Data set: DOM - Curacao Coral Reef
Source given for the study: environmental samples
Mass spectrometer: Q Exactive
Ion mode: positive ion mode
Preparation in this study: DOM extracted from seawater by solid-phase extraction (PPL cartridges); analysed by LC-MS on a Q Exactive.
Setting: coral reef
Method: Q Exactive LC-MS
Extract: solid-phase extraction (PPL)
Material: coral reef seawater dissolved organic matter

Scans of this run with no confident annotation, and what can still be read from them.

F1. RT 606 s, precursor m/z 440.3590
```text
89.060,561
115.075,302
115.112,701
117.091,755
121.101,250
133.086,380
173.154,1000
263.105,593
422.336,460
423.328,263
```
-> Low-mass fragments fit 121.101 C9H13+, 117.091 C6H13O2+, 115.075 C6H11O2+, 89.060 C4H9O2+.

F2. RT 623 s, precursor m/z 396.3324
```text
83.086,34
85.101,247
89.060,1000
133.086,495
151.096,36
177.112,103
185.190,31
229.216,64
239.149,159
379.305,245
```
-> Tentatively 2-[2-[2-[2-(2-decoxyethoxy)ethoxy]ethoxy]ethoxy]ethanol, CCCCCCCCCCOCCOCCOCCOCCOCCO or a related isomer (C20H42O6, [M+NH4]+). Class: Organooxygen compounds. (p = 0.52).
Candidates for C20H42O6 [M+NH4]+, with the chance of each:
  2-[2-[2-[2-(2-decoxyethoxy)ethoxy]ethoxy]ethoxy]ethanol, CCCCCCCCCCOCCOCCOCCOCCOCCO, p=0.52
  CCCCC(C)CCCCOCCOCCOCCOCCOCCO, p=0.06
  CCCCCCC(C)CCOCCOCCOCCOCCOCCO, p=0.05
  CC(C)CCCCCCCOCCOCCOCCOCCOCCO, p=0.04
  CCCCCC(C)CCCOCCOCCOCCOCCOCCO, p=0.04
  not listed, p=0.29
Assigned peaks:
  85.101 C6H13+
  89.060 C4H9O2+
  133.086 C6H13O3+
  177.112 C8H17O4+
  239.149 C10H23O6+
  379.305 C20H43O6+

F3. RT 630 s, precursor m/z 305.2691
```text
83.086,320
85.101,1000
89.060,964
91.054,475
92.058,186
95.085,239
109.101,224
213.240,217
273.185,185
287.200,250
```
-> Likely formula C17H36O4 ([M+H]+, ion C17H37O4+). (p = 0.83).
Assigned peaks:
  83.086 C6H11+
  85.101 C6H13+
  91.054 C7H7+
  95.085 C7H11+
  109.101 C8H13+

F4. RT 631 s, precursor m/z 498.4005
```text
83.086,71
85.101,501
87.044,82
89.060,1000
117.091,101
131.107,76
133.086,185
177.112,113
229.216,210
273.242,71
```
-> Tentatively CCCCCCCCCCCOCCOCCOCCOCCOCCOCCOCCO or a related isomer (C25H52O8, [M+NH4]+). Class: Organooxygen compounds. (p = 0.51).
Assigned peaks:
  83.086 C6H11+
  85.101 C6H13+
  87.044 C4H7O2+
  89.060 C4H9O2+
  117.091 C6H13O2+
  131.107 C7H15O2+
  133.086 C6H13O3+
  177.112 C8H17O4+
  229.216 C14H29O2+
  273.242 C16H33O3+

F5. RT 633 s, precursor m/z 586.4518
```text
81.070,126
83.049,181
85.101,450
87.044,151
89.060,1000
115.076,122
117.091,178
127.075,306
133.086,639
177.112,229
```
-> Likely formula C29H60O10 ([M+NH4]+, ion C29H64NO10+). Class: Organooxygen compounds. (p = 0.79).
Candidates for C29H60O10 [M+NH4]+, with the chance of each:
  CCCCCCCCCCCOCCOCCOCCOCCOCCOCCOCCOCCOCCO, p=0.38
  not listed, p=0.62
Assigned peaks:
  81.070 C6H9+
  83.049 C5H7O+
  85.101 C6H13+
  87.044 C4H7O2+
  89.060 C4H9O2+
  115.076 C6H11O2+
  117.091 C6H13O2+
  127.075 C7H11O2+
  133.086 C6H13O3+
  177.112 C8H17O4+

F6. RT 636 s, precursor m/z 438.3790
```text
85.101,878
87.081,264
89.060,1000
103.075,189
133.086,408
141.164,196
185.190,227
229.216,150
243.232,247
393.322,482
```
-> Losses from the precursor: C2H7N to 393.322. Low-mass fragments fit 141.164 C10H21+, 133.086 C6H13O3+, 103.075 C5H11O2+, 89.060 C4H9O2+, 87.081 C5H11O+, 85.101 C6H13+.

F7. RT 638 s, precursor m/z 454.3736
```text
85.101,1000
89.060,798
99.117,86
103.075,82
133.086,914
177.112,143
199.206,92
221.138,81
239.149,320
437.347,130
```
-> Likely formula C23H48O7 ([M+NH4]+, ion C23H52NO7+). Class: Organooxygen compounds. (p = 0.98).
Candidates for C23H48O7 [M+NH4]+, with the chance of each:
  CCCCCCCCCCCOCCOCCOCCOCCOCCOCCO, p=0.10
  CCCCCCCCCCOCC(C)OCCOCCOCCOCCOCCO (in silico), p=0.10
  not listed, p=0.80
Assigned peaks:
  85.101 C6H13+
  89.060 C4H9O2+
  99.117 C7H15+
  103.075 C5H11O2+
  133.086 C6H13O3+
  177.112 C8H17O4+
  199.206 C13H27O+
  221.138 C10H21O5+
  239.149 C10H23O6+
  437.347 C23H49O7+

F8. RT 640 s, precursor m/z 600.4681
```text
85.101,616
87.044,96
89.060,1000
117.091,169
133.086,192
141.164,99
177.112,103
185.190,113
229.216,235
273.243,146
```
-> Likely Polidocanol, CCCCCCCCCCCCOCCOCCOCCOCCOCCOCCOCCOCCOCCO or a close isomer (C30H62O10, [M+NH4]+). Class: Organooxygen compounds. (p = 0.86).
Assigned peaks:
  85.101 C6H13+
  87.044 C4H7O2+
  89.060 C4H9O2+
  117.091 C6H13O2+
  133.086 C6H13O3+
  141.164 C10H21+
  177.112 C8H17O4+
  185.190 C12H25O+
  229.216 C14H29O2+
  273.243 C16H33O3+

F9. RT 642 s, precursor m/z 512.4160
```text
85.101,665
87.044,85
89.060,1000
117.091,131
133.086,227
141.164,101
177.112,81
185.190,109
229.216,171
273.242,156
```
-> Tentatively Dodecylheptaglycol, CCCCCCCCCCCCOCCOCCOCCOCCOCCOCCOCCO or a related isomer (C26H54O8, [M+NH4]+). Class: Organooxygen compounds. (p = 0.51).
Assigned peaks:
  85.101 C6H13+
  87.044 C4H7O2+
  89.060 C4H9O2+
  117.091 C6H13O2+
  133.086 C6H13O3+
  141.164 C10H21+
  177.112 C8H17O4+
  185.190 C12H25O+
  229.216 C14H29O2+
  273.242 C16H33O3+

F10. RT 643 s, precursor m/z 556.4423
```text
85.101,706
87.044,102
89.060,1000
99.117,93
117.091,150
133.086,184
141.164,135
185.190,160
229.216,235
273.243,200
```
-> Tentatively Octaethylene glycol monododecyl ether, CCCCCCCCCCCCOCCOCCOCCOCCOCCOCCOCCOCCO or a related isomer (C28H58O9, [M+NH4]+). Class: Organooxygen compounds. (p = 0.51).
Assigned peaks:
  85.101 C6H13+
  87.044 C4H7O2+
  89.060 C4H9O2+
  99.117 C7H15+
  117.091 C6H13O2+
  133.086 C6H13O3+
  141.164 C10H21+
  185.190 C12H25O+
  229.216 C14H29O2+
  273.243 C16H33O3+

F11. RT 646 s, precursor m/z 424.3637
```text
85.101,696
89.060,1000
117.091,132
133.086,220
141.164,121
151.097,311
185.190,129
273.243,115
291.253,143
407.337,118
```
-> Likely Laureth-5, CCCCCCCCCCCCOCCOCCOCCOCCOCCO or a close isomer (C22H46O6, [M+NH4]+). Class: Organooxygen compounds. (p = 0.71).
Assigned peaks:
  85.101 C6H13+
  117.091 C6H13O2+
  141.164 C10H21+
  151.097 C6H15O4+
  185.190 C12H25O+
  291.253 C16H35O4+
  407.337 C22H47O6+

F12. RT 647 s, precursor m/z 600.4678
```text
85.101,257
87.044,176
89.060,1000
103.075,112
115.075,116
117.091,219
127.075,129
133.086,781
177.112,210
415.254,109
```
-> Likely Polidocanol, CCCCCCCCCCCCOCCOCCOCCOCCOCCOCCOCCOCCOCCO or a close isomer (C30H62O10, [M+NH4]+). (p = 0.86).
Candidates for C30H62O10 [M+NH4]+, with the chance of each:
  Polidocanol, CCCCCCCCCCCCOCCOCCOCCOCCOCCOCCOCCOCCOCCO, p=0.26
  not listed, p=0.74
Assigned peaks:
  85.101 C6H13+
  87.044 C4H7O2+
  89.060 C4H9O2+
  103.075 C5H11O2+
  115.075 C6H11O2+
  117.091 C6H13O2+
  127.075 C7H11O2+
  133.086 C6H13O3+
  177.112 C8H17O4+
  415.254 C18H39O10+

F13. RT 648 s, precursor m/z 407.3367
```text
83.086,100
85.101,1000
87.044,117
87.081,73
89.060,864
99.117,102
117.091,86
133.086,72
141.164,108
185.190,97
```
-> Tentatively Laureth-5, CCCCCCCCCCCCOCCOCCOCCOCCOCCO or a related isomer (C22H46O6, [M+H]+). Class: Organooxygen compounds. (p = 0.50).
Assigned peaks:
  83.086 C6H11+
  85.101 C6H13+
  87.044 C4H7O2+
  87.081 C5H11O+
  99.117 C7H15+
  117.091 C6H13O2+
  141.164 C10H21+
  185.190 C12H25O+

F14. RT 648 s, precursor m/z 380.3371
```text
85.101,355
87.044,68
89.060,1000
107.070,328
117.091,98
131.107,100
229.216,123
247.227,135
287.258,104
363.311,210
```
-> Likely 3,6,9,12-Tetraoxatetracosan-1-ol, CCCCCCCCCCCCOCCOCCOCCOCCO or a close isomer (C20H42O5, [M+NH4]+). Class: Organooxygen compounds. (p = 0.89).
Candidates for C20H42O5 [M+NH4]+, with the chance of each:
  3,6,9,12-Tetraoxatetracosan-1-ol, CCCCCCCCCCCCOCCOCCOCCOCCO, p=0.32
  CCCCCCCCCCOCCOCCOCC(C)OCC(C)O (in silico), p=0.07
  not listed, p=0.61
Assigned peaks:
  85.101 C6H13+
  87.044 C4H7O2+
  107.070 C4H11O3+
  117.091 C6H13O2+
  131.107 C7H15O2+
  247.227 C14H31O3+
  287.258 C17H35O3+
  363.311 C20H43O5+

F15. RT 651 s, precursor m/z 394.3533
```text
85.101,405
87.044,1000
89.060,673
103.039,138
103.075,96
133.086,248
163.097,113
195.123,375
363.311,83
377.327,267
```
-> Losses from the precursor: NH3 to 377.327. Low-mass fragments fit 133.086 C6H13O3+, 103.075 C5H11O2+, 103.039 C4H7O3+, 89.060 C4H9O2+, 87.044 C4H7O2+, 85.101 C6H13+.

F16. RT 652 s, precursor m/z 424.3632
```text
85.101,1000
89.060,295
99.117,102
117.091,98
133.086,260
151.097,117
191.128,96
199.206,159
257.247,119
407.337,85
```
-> Tentatively Laureth-5, CCCCCCCCCCCCOCCOCCOCCOCCOCCO or a related isomer (C22H46O6, [M+NH4]+). Class: Organooxygen compounds. (p = 0.68).
Assigned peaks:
  85.101 C6H13+
  99.117 C7H15+
  117.091 C6H13O2+
  151.097 C6H15O4+
  191.128 C9H19O4+
  199.206 C13H27O+
  407.337 C22H47O6+

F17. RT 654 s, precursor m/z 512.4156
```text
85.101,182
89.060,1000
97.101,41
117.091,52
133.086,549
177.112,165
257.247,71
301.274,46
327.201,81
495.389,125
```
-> Tentatively Dodecylheptaglycol, CCCCCCCCCCCCOCCOCCOCCOCCOCCOCCOCCO or a related isomer (C26H54O8, [M+NH4]+). Class: Organooxygen compounds. (p = 0.56).
Candidates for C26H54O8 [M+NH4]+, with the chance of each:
  Dodecylheptaglycol, CCCCCCCCCCCCOCCOCCOCCOCCOCCOCCOCCO, p=0.56
  not listed, p=0.44
Assigned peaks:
  85.101 C6H13+
  89.060 C4H9O2+
  97.101 C7H13+
  117.091 C6H13O2+
  133.086 C6H13O3+
  177.112 C8H17O4+
  257.247 C16H33O2+
  327.201 C14H31O8+
  495.389 C26H55O8+

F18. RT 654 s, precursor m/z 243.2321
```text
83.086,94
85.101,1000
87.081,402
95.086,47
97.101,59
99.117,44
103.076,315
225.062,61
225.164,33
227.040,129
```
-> Likely formula C15H30O2 ([M+H]+, ion C15H31O2+). (p = 0.76).
Assigned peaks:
  83.086 C6H11+
  85.101 C6H13+
  87.081 C5H11O+
  95.086 C7H11+
  97.101 C7H13+
  99.117 C7H15+
  103.076 C5H11O2+

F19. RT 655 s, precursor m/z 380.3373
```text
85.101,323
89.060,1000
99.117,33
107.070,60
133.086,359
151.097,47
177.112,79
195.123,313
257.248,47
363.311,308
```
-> Likely 3,6,9,12-Tetraoxatetracosan-1-ol, CCCCCCCCCCCCOCCOCCOCCOCCO or a close isomer (C20H42O5, [M+NH4]+). Class: Organooxygen compounds. (p = 0.83).
Candidates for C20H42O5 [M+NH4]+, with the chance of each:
  3,6,9,12-Tetraoxatetracosan-1-ol, CCCCCCCCCCCCOCCOCCOCCOCCO, p=0.83
  2-[2-[2-[2-(3-methylundecoxy)ethoxy]ethoxy]ethoxy]ethanol, CCCCCCCCC(C)CCOCCOCCOCCOCCO, p=0.06
  not listed, p=0.11
Assigned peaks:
  85.101 C6H13+
  107.070 C4H11O3+
  151.097 C6H15O4+
  195.123 C8H19O5+
  363.311 C20H43O5+

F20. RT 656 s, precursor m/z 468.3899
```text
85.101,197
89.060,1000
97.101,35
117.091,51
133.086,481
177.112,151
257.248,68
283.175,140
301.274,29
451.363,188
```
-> Likely formula C24H50O7 ([M+NH4]+, ion C24H54NO7+). Class: Organooxygen compounds. (p = 0.82).
Candidates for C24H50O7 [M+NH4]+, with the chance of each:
  Hexaethylene glycol monododecyl ether, CCCCCCCCCCCCOCCOCCOCCOCCOCCOCCO, p=0.33
  CCCCCCCCCCC(C)OCCOCCOCCOCCOCCOCCO (in silico), p=0.05
  not listed, p=0.62
Assigned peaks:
  85.101 C6H13+
  117.091 C6H13O2+
  257.248 C16H33O2+
  283.175 C12H27O7+
  451.363 C24H51O7+

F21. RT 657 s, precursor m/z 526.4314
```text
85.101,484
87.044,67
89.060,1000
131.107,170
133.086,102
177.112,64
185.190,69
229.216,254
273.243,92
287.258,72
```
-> Tentatively CCCCCCCCCCOCCOCCOCCOCCOCCOCCOCCOC(C)C or a related isomer (C27H56O8, [M+NH4]+). Class: Organooxygen compounds. (p = 0.50).
Candidates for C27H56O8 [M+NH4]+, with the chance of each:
  CCCCCCCCCCOCCOCCOCCOCCOCCOCCOCCOC(C)C, p=0.13
  not listed, p=0.87
Assigned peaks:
  85.101 C6H13+
  87.044 C4H7O2+
  131.107 C7H15O2+
  185.190 C12H25O+
  229.216 C14H29O2+
  273.243 C16H33O3+
  287.258 C17H35O3+

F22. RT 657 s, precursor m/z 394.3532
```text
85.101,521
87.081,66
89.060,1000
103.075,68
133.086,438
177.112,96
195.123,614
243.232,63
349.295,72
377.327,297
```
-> Losses from the precursor: NH3 to 377.327. Low-mass fragments fit 133.086 C6H13O3+, 103.075 C5H11O2+, 89.060 C4H9O2+, 87.081 C5H11O+, 85.101 C6H13+.

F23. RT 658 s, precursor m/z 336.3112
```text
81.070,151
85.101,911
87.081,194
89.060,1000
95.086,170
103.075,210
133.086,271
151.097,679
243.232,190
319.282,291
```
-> Tentatively Triethylene Glycol Monododecyl Ether, CCCCCCCCCCCCOCCOCCOCCO or a related isomer (C18H38O4, [M+NH4]+). (p = 0.67).
Assigned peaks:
  81.070 C6H9+
  85.101 C6H13+
  87.081 C5H11O+
  95.086 C7H11+
  103.075 C5H11O2+
  151.097 C6H15O4+
  243.232 C15H31O2+

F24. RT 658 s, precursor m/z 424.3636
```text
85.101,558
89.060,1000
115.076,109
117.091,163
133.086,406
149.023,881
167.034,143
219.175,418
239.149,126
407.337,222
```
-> Tentatively Laureth-5, CCCCCCCCCCCCOCCOCCOCCOCCOCCO or a related isomer (C22H46O6, [M+NH4]+). Class: Organooxygen compounds. (p = 0.65).
Candidates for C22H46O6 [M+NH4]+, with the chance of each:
  Laureth-5, CCCCCCCCCCCCOCCOCCOCCOCCOCCO, p=0.65
  not listed, p=0.35
Assigned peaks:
  85.101 C6H13+
  115.076 C6H11O2+
  117.091 C6H13O2+
  219.175 C15H23O+
  239.149 C10H23O6+
  407.337 C22H47O6+

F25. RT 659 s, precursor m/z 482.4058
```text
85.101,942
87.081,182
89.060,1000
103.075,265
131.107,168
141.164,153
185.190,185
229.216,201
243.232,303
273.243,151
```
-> Tentatively CCCCCCCCCCCCCOCCOCCOCCOCCOCCOCCO or a related isomer (C25H52O7, [M+NH4]+). Class: Organooxygen compounds. (p = 0.51).
Assigned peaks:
  85.101 C6H13+
  87.081 C5H11O+
  103.075 C5H11O2+
  131.107 C7H15O2+
  141.164 C10H21+
  185.190 C12H25O+
  229.216 C14H29O2+
  243.232 C15H31O2+

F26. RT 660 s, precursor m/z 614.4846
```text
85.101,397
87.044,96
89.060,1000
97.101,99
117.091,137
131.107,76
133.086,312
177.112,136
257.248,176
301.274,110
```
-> Likely formula C31H64O10 ([M+NH4]+, ion C31H68NO10+). Class: Organooxygen compounds. (p = 0.95).
Candidates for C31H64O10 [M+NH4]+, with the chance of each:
  CCCCCCCCCCOCCOCCOCCOCCOCCOCCOCCOCCOCCOC(C)C, p=0.18
  not listed, p=0.82
Assigned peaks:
  85.101 C6H13+
  87.044 C4H7O2+
  89.060 C4H9O2+
  97.101 C7H13+
  117.091 C6H13O2+
  131.107 C7H15O2+
  133.086 C6H13O3+
  177.112 C8H17O4+
  257.248 C16H33O2+
  301.274 C18H37O3+

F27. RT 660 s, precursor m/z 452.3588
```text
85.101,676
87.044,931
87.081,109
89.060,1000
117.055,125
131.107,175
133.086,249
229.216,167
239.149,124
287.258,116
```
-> Tentative composition C23H50NO7+. (p = 0.67).
Assigned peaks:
  85.101 C6H13+
  87.044 C4H7O2+
  87.081 C5H11O+
  89.060 C4H9O2+
  117.055 C5H9O3+
  131.107 C7H15O2+
  133.086 C6H13O3+
  229.216 C14H29O2+
  239.149 C10H23O6+
  287.258 C17H35O3+

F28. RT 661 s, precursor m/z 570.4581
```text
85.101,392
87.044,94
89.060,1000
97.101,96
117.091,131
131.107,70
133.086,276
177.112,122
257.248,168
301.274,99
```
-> Likely formula C29H60O9 ([M+NH4]+, ion C29H64NO9+). Class: Organooxygen compounds. (p = 1.00).
Candidates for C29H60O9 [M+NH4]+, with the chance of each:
  CCCCCCCCCCCCCOCCOCCOCCOCCOCCOCCOCCOCCO, p=0.24
  CCCCCCCCCCCCOCCOCCOCCOCCOCCOCCOCCOCCOC, p=0.04
  CC(C)CCCCCCCCCCOCCOCCOCCOCCOCCOCCOCCOCCO, p=0.03
  not listed, p=0.69
Assigned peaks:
  85.101 C6H13+
  87.044 C4H7O2+
  89.060 C4H9O2+
  97.101 C7H13+
  117.091 C6H13O2+
  131.107 C7H15O2+
  133.086 C6H13O3+
  177.112 C8H17O4+
  257.248 C16H33O2+
  301.274 C18H37O3+

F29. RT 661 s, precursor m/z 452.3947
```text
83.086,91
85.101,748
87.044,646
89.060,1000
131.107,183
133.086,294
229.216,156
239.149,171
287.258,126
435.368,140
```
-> Likely formula C24H50O6 ([M+NH4]+, ion C24H54NO6+). (p = 0.87).
Assigned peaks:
  83.086 C6H11+
  85.101 C6H13+
  87.044 C4H7O2+
  131.107 C7H15O2+
  229.216 C14H29O2+
  239.149 C10H23O6+
  435.368 C24H51O6+

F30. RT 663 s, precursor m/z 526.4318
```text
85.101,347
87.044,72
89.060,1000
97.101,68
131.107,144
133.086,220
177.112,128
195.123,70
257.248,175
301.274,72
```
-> Likely formula C27H56O8 ([M+NH4]+, ion C27H60NO8+). Class: Organooxygen compounds. This scan alone may not settle the call. (p = 0.89).
Candidates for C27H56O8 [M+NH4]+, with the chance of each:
  CCCCCCCCCCOCCOCCOCCOCCOCCOCCOCCOC(C)C, p=0.10
  not listed, p=0.90
Assigned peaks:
  85.101 C6H13+
  87.044 C4H7O2+
  97.101 C7H13+
  131.107 C7H15O2+
  195.123 C8H19O5+
  257.248 C16H33O2+

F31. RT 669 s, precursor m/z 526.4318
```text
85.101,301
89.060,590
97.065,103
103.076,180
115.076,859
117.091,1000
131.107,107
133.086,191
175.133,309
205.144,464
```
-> Tentatively CCCCCCCCCCCCCOCCOCCOCCOCCOCCOCCOCCO or a related isomer (C27H56O8, [M+NH4]+). Class: Organooxygen compounds. (p = 0.51).
Assigned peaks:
  85.101 C6H13+
  97.065 C6H9O+
  103.076 C5H11O2+
  115.076 C6H11O2+
  117.091 C6H13O2+
  131.107 C7H15O2+
  175.133 C9H19O3+
  205.144 C10H21O4+

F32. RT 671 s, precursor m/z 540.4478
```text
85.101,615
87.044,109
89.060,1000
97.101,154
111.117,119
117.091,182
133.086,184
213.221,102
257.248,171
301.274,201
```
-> Tentatively CCCCCCCCCCCCCCOCCOCCOCCOCCOCCOCCOCCO or a related isomer (C28H58O8, [M+NH4]+). Class: Organooxygen compounds. (p = 0.52).
Candidates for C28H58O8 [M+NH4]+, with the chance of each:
  CCCCCCCCCCCCCCOCCOCCOCCOCCOCCOCCOCCO, p=0.16
  CCCCCCCCCCCCOCC(C)OCC(C)OCCOCCOCCOCCOCCO, p=0.06
  not listed, p=0.78
Assigned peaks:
  85.101 C6H13+
  87.044 C4H7O2+
  97.101 C7H13+
  111.117 C8H15+
  117.091 C6H13O2+
  213.221 C14H29O+
  257.248 C16H33O2+

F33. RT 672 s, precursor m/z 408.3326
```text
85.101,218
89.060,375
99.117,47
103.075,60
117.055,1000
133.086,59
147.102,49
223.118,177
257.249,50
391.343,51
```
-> Likely methyl 2-[2-[2-(2-dodecoxyethoxy)ethoxy]ethoxy]acetate, CCCCCCCCCCCCOCCOCCOCCOCC(=O)OC or a close isomer (C21H42O6, [M+NH4]+). Class: Carboxylic acids and derivatives. (p = 0.71).
Candidates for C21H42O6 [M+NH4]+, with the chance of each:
  methyl 2-[2-[2-(2-dodecoxyethoxy)ethoxy]ethoxy]acetate, CCCCCCCCCCCCOCCOCCOCCOCC(=O)OC, p=0.71
  not listed, p=0.29
Assigned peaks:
  85.101 C6H13+
  99.117 C7H15+
  103.075 C5H11O2+
  117.055 C5H9O3+
  147.102 C7H15O3+
  223.118 C9H19O6+
  257.249 C16H33O2+

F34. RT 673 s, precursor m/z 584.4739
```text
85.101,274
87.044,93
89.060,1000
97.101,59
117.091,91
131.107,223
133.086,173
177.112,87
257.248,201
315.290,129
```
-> Tentatively CCCCCCCCOCCOCCOCCOCCOCCOCCOCCOCCOCCCCCC or a related isomer (C30H62O9, [M+NH4]+). Class: Organooxygen compounds. (p = 0.52).
Assigned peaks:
  85.101 C6H13+
  87.044 C4H7O2+
  89.060 C4H9O2+
  97.101 C7H13+
  117.091 C6H13O2+
  131.107 C7H15O2+
  133.086 C6H13O3+
  177.112 C8H17O4+
  257.248 C16H33O2+
  315.290 C19H39O3+
